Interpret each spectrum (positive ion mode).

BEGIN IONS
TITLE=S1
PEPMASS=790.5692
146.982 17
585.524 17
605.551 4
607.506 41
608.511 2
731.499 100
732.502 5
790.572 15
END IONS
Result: Ion C44H82NNaO7P+, likely [M+Na]+ of C44H82NO7P; structure open. Retention 1191 s.
Fragment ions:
146.982 = C2H5NaO4P+
585.524 = C39H69O3+
605.551 = C39H73O4+
731.499 = C41H73NaO7P+
790.572 = precursor

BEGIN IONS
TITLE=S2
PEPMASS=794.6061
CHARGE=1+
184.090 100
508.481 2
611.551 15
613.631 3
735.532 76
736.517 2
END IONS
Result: Best ion formula, uncertain: C46H85NO7P+. A better scan would help confirm this. Retention 1193 s.

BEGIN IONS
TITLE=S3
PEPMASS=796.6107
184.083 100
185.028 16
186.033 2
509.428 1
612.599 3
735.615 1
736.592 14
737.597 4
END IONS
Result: Best ion formula, uncertain: C46H85NO7P+. What was isolated is the M+2 isotope of that ion. Retention 1196 s.

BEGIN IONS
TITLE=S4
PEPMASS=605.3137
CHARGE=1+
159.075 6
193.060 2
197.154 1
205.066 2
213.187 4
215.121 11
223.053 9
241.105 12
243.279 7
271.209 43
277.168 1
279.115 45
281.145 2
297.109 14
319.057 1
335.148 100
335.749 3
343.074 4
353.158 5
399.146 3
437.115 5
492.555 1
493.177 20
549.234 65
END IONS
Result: Ion formula C33H51O6P2+; adduct and structure open. A better scan would help confirm this. Retention 1210 s.

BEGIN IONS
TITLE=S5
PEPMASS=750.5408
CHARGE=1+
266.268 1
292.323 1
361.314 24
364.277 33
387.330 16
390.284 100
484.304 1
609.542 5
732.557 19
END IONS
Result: Best ion formula, uncertain: C43H77NO7P+. Retention 1212 s.

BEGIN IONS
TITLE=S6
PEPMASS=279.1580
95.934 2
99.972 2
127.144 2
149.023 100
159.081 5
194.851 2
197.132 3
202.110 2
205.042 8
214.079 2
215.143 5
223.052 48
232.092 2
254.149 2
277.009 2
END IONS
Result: [M+H]+ of C16H22O4; a weak lead is Dibutyl phthalate, CCCCOC(=O)c1ccccc1C(=O)OCCCC or something close to it. Class: Benzene and substituted derivatives. Retention 1218 s.
Possible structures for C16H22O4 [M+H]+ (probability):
Dibutyl phthalate, CCCCOC(=O)c1ccccc1C(=O)OCCCC 0.59
Diisobutyl phthalate, CC(C)COC(=O)c1ccccc1C(=O)OCC(C)C 0.09
Octyl hydrogen phthalate, CCCCCCCCOC(=O)c1ccccc1C(=O)O 0.04
other 0.28
Fragment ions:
149.023 = C8H5O3+
159.081 = C11H11O+
215.143 = C15H19O+

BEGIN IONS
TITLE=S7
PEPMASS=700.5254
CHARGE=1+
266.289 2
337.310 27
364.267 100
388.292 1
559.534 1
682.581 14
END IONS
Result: Ion formula C39H75NO7P+; adduct and structure open. A better scan would help confirm this. Retention 1225 s.

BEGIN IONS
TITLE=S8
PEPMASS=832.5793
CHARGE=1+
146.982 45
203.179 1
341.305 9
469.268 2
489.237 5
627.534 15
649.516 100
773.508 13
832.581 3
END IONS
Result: A weak lead: PC 38:4, C46H84NO8P, [M+Na]+. Retention 1234 s.
Fragment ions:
146.982 = C2H5NaO4P+
341.305 = C21H41O3+
489.237 = C25H39NaO6P+
773.508 = C43H75NaO8P+
832.581 = precursor

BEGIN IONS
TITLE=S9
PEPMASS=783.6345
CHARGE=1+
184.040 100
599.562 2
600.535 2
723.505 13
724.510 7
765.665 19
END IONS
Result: Probably SM 40:3;O2, C45H87N2O6P, as [M+H]+. A better scan would help confirm this. Retention 1236 s.
Fragment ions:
184.040 = C11H6NO2+

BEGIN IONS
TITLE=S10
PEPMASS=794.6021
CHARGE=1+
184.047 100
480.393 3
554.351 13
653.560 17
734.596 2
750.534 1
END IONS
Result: Best ion formula, uncertain: C46H85NO7P+. Retention 1255 s.

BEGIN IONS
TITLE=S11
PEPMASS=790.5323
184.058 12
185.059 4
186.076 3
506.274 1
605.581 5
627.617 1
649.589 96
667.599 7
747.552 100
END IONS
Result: Best ion formula, uncertain: C43H78NNaO8P+. A better scan would help confirm this. Some main peaks are unassigned, so the spectrum may be mixed. Retention 1262 s.

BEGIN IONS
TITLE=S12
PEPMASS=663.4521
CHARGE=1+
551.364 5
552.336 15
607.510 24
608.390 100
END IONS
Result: Ion formula C42H64O4P+; adduct and structure open. A better scan would help confirm this. Some main peaks are unassigned, so the spectrum may be mixed. Retention 1265 s.

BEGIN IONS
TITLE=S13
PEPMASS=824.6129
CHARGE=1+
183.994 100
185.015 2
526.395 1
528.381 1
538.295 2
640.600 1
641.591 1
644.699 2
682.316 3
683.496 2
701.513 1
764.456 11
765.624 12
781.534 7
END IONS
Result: Best ion formula, uncertain: C47H87NO8P+. Retention 1287 s.

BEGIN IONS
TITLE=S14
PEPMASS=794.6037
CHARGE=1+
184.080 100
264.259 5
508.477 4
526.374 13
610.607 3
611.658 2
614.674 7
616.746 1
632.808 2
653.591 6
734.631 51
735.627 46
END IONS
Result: Best ion formula, uncertain: C46H85NO7P+. A better scan would help confirm this. Retention 1289 s.

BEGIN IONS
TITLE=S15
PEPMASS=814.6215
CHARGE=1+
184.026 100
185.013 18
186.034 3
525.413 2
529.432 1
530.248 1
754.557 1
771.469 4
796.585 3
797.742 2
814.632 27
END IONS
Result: Best ion formula, uncertain: C46H87NO8P+. What was isolated is the M+2 isotope of that ion. Retention 1292 s.

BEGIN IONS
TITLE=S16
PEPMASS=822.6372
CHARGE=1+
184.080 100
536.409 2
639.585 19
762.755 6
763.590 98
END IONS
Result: Best ion formula, uncertain: C48H89NO7P+. A better scan would help confirm this. Retention 1296 s.
Fragment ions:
763.590 = C45H82NO6P+•

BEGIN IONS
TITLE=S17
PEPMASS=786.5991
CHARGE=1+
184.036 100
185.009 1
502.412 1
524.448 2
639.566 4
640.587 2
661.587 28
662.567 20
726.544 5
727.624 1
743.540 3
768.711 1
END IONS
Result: Best ion formula, uncertain: C44H85NO8P+. Retention 1297 s.
Fragment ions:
184.036 = C4H11NO5P+
661.587 = C39H82O5P+
726.544 = C41H77NO7P+

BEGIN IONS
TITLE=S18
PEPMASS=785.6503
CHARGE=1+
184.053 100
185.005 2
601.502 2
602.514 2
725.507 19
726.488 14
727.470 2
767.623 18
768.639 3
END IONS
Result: Best ion formula, uncertain: C45H90N2O6P+. A better scan would help confirm this. Retention 1312 s.

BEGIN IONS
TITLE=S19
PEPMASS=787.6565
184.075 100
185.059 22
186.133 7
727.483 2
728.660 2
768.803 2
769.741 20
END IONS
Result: A weak lead: SM 40:2;O2, C45H89N2O6P, [M+H]+. What was isolated is the M+2 isotope of that ion. Retention 1314 s.

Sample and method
Source: Homo sapiens
Mass spectrometer: LTQ Velos ETD
Study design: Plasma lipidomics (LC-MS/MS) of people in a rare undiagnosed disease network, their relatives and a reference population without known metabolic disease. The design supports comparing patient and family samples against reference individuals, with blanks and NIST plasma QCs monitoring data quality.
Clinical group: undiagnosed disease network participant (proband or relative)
Material: blood plasma
Method: LC-MS/MS lipidomics positive mode
Data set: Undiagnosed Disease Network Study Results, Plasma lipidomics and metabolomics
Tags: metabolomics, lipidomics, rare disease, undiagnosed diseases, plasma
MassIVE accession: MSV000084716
